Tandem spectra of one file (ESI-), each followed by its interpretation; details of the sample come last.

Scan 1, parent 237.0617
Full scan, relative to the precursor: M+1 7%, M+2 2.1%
add_peak(57.0340, 8)(C3H5O-) add_peak(59.0134, 13)(C2H3O2-) add_peak(87.0084, 100)(C3H3O3-) add_peak(129.0188, 20)(C5H5O4-)
-> Tentatively O=C(O)C(=O)CC(O)C(O)C(O)C(O)CO (C8H14O8, [M-H]-). Observed at 346 s. CE 35.
Ranked candidates for C8H14O8 [M-H]-: 0.51 O=C(O)C(=O)CC(O)C(O)C(O)C(O)CO; 0.26 3-Deoxy-manno-oct-2-ulosonic acid, O=C(O)C1(O)CC(O)C(O)C(C(O)CO)O1; 0.23 something else

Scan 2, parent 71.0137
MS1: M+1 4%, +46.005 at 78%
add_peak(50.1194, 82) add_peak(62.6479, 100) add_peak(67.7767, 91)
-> Ion formula C3H3O2-; adduct and structure open. May be an in-source fragment. Some main peaks are unassigned, so the spectrum may be mixed. Observed at 350 s. CE 35.

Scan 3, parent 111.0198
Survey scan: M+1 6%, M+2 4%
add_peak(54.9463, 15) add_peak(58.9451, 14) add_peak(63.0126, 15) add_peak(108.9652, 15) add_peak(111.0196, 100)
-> Best ion formula, uncertain: C4H3N2O2-. A better scan would help confirm this. Observed at 348 s. CE 35.

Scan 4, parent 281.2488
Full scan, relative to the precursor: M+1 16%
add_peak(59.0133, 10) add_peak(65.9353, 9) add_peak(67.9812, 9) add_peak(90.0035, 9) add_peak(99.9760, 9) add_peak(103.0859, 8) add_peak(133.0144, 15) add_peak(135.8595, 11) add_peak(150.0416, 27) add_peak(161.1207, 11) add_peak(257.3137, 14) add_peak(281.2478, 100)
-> Best ion formula, uncertain: C18H33O2-. Observed at 348 s. CE 35.

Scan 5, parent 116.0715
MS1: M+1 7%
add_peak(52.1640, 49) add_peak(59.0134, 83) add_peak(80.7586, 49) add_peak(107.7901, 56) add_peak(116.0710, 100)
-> Ion formula C5H10NO2-; adduct and structure open. A better scan would help confirm this. Observed at 348 s. CE 35.

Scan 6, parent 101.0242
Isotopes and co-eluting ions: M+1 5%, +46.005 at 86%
add_peak(54.1318, 7) add_peak(57.0343, 100)(C3H5O-) add_peak(57.2011, 7) add_peak(59.0135, 72)(C2H3O2-) add_peak(75.8002, 7) add_peak(89.2630, 7) add_peak(101.0238, 10)(precursor)
-> Ion formula C4H5O3-; adduct and structure open. Observed at 350 s. CE 35.

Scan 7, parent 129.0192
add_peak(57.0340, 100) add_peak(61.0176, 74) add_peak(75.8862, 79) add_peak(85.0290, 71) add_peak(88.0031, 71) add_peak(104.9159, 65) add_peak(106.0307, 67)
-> C5H5O4-; most likely C5H6O4 as [M-H]-. No structure assigned. Some main peaks are unassigned, so the spectrum may be mixed. The spectrum may be mixed. Observed at 349 s. CE 35.

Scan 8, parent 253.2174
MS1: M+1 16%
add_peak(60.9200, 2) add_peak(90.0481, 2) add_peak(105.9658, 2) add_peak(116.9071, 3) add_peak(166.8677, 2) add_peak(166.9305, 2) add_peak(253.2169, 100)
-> Best ion formula, uncertain: C16H29O2-. Observed at 347 s. CE 35.

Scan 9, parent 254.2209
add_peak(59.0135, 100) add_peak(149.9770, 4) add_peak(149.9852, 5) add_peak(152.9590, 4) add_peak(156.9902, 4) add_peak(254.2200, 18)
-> Best ion formula, uncertain: C16H29O2-. The selected precursor is its M+1 isotope peak. Observed at 347 s. CE 35.

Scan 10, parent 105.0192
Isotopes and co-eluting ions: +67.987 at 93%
add_peak(59.0135, 100)(C2H3O2-)
-> Ion formula C3H5O4-; adduct and structure open. A better scan would help confirm this. Observed at 347 s. CE 35.

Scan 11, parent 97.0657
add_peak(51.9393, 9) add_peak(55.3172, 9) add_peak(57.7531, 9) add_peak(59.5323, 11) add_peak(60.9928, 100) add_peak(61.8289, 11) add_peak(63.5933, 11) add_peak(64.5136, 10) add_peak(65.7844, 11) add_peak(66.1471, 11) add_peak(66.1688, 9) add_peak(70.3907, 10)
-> Best ion formula, uncertain: C6H9O-. Another ion of the same compound would help confirm this. Some main peaks are unassigned, so the spectrum may be mixed. The spectrum may be mixed. Observed at 348 s. CE 35.

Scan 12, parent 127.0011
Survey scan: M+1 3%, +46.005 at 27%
add_peak(50.9738, 4) add_peak(57.3660, 4) add_peak(59.0135, 100)(C2H3O2- acetate or sugar cross-ring ion) add_peak(62.6301, 4) add_peak(75.6167, 4)
-> [M+Na-2H]- of C3H6O4, probably Glyceric acid, O=C(O)C(O)CO. Another ion of the same compound would help confirm this. Observed at 348 s. CE 35.

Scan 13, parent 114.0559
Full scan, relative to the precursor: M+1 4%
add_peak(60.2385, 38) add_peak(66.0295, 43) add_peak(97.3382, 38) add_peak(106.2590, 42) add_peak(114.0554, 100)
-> Best ion formula, uncertain: C5H8NO2-. A better scan would help confirm this. Some main peaks are unassigned, so the spectrum may be mixed. Observed at 346 s. CE 35.

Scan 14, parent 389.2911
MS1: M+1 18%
add_peak(59.0135, 100)(C2H3O2-) add_peak(88.0510, 4) add_peak(108.9016, 5) add_peak(221.1897, 4) add_peak(342.7829, 4) add_peak(370.8276, 4)
-> Best ion formula, uncertain: C21H41O6-. Observed at 350 s. CE 35.

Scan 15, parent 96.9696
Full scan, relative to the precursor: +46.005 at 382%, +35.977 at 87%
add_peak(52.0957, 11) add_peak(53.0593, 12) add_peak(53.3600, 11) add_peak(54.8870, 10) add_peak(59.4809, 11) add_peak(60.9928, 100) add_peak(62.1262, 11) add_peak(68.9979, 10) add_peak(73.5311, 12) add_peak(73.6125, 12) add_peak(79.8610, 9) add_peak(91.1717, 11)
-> Best ion formula, uncertain: CH2ClO3-. Some main peaks are unassigned, so the spectrum may be mixed. Observed at 350 s. CE 35.

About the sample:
Species: Vibrio cholerae
Instrument: Thermo Fusion Orbitrap
Strain: N16961 background
Method: hilic neg
Material: bacterial cells
Sample: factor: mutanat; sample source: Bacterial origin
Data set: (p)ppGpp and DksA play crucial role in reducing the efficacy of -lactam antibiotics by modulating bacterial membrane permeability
